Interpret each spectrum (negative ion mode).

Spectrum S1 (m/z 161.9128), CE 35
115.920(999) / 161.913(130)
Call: Likely inorganic or metal-containing ion. Retention 0.1 min.

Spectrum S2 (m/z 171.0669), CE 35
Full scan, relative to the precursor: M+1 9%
171.067(999) C9H7N4- (precursor) / 65.013(437) C3HN2- / 144.056(398) C8H6N3- / 105.045(323) C6H5N2- / 89.013(307) / 130.040(190) C7H4N3- / 129.045(171) C8H5N2- / 106.040(114) C5H4N3- / 81.045(97) / 127.075(78) / 127.112(51) / 103.029(50) / 165.063(46) / 106.926(44) / 71.991(42) / 95.068(42) / 62.958(36)
Call: Best ion formula, uncertain: C9H7N4-. This spectrum alone may not be enough to confirm it. Retention 0.2 min.
Chance of each structure for C9H8N4 [M-H]-: 2-(2-phenylhydrazinyl)propanedinitrile, N#CC(C#N)NNc1ccccc1, p=0.14 | CC(CC(C#N)C#N)C(C#N)C#N (in silico), p=0.05 | 2-ethylpropane-1,1,3,3-tetracarbonitrile, CCC(C(C#N)C#N)C(C#N)C#N, p=0.04 | something else, p=0.77

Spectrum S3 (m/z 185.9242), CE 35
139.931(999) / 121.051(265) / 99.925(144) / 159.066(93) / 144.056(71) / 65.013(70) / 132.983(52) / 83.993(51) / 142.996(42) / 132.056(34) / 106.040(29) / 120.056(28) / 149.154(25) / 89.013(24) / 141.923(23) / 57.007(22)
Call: Neutral losses: C3H2O3 to 99.925. Retention 0.1 min.

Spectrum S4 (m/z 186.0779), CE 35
121.051(999) C5H5N4- / 139.931(416) / 159.067(361) C8H7N4- / 186.078(316) C9H8N5- (precursor) / 144.056(207) C8H6N3- / 132.056(195) C7H6N3- / 65.013(168) C3HN2- / 106.040(126) C5H4N3- / 120.056(116) C6H6N3- / 145.051(93) C7H5N4- / 73.032(93) / 57.927(92) / 122.971(88) / 99.895(85) / 103.866(84)
Call: Best ion formula, uncertain: C9H8N5-. This spectrum alone may not be enough to confirm it. Retention 0.2 min.

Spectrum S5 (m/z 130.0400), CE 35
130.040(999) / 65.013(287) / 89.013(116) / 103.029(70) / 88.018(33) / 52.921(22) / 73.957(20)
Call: Neutral losses: HCN to 103.029. Tentative formulas, best first: C7H4N3- (score 0.70, explains 82%). Top candidate: [M-H]- of C7H5N3. Retention 0.2 min.

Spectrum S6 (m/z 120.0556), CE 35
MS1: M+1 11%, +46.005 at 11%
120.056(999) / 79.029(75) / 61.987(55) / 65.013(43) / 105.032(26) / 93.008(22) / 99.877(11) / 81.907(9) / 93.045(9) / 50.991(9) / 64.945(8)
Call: Neutral losses: HCN to 93.045. Retention 0.1 min.

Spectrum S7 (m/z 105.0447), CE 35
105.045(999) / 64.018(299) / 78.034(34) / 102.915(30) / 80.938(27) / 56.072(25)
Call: Neutral losses: HCN to 78.034. Retention 0.2 min.

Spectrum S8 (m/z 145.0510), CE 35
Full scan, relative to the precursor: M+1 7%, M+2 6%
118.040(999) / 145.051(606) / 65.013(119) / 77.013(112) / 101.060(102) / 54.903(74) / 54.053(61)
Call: Neutral losses: HCN to 118.040. Tentative formulas, best first: C7H5N4- (score 0.77, explains 53%). Top candidate: [M-H]- of C7H6N4. If C7H5N4-: peaks explained: 118.040 C6H4N3-, 77.013 C4HN2-, 65.013 C3HN2-. Retention 0.1 min.

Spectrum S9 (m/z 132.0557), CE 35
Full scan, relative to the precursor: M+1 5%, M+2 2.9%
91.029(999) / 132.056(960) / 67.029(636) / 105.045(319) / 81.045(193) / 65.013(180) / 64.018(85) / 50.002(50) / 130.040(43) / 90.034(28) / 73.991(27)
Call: Neutral losses: HCN to 105.045. Tentative formulas, best first: C7H6N3- (score 0.84, explains 91%). Top candidate: [M-H]- of C7H7N3. If C7H6N3-: main product ions: 105.045 C6H5N2-, 91.029 C5H3N2-, 67.029 C3H3N2-, 65.013 C3HN2-, 64.018 C4H2N-, 50.002 C3N-. Retention 0.1 min.

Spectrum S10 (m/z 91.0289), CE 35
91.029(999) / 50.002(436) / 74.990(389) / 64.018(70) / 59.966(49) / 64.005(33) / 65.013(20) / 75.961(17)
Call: Neutral losses: HCN to 64.018. Retention 0.1 min.

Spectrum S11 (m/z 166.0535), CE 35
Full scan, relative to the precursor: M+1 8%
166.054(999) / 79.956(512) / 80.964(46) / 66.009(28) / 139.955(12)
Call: Tentative formulas, best first: C5H12NO3S- (score 0.81, explains 62%). Top candidate: [M-H]- of C5H13NO3S. Retention 0.1 min.

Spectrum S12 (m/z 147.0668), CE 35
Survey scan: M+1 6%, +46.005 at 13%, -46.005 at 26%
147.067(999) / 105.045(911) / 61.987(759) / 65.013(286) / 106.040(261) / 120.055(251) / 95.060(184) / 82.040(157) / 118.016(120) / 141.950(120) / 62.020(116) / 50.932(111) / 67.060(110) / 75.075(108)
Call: Neutral losses: HCN to 120.055. Retention 0.2 min.

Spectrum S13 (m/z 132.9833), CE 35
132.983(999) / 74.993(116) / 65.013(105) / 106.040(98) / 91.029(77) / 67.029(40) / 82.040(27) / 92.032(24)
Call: Not annotated. Retention 0.1 min.

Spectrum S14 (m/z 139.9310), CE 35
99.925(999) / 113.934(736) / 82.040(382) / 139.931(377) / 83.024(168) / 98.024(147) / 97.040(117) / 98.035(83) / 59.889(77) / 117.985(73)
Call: Unassigned. Retention 0.1 min.

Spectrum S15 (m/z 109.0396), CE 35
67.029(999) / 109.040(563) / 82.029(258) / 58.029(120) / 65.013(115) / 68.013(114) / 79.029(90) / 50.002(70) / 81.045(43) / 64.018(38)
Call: Neutral losses: HCN to 82.029, C2H2O to 67.029. Retention 0.1 min.

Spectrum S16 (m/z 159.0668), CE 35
159.067(999) C8H7N4- (precursor) / 132.056(654) C7H6N3- / 106.040(624) C5H4N3- / 118.040(374) C6H4N3- / 65.013(350) C3HN2- / 119.048(305) C6H5N3-• / 91.029(122) C5H3N2- / 93.053(115) / 115.075(109) / 144.043(109) C7H4N4-• / 90.009(97) C4N3- / 113.096(82) / 72.933(58) / 126.005(55) / 89.013(48) / 55.081(48) / 80.953(46)
Call: Best ion formula, uncertain: C8H7N4-. This spectrum alone may not be enough to confirm it. Retention 0.2 min.

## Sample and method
Instrument: Thermo Scientific Q Exactive
Run type: pooled QC
Run details: ms instrument: QE HF Orbitrap; has internal standards: FALSE; dilution factor: 1
Project: Glycine betaine uptake and metabolism in marine microbial communities
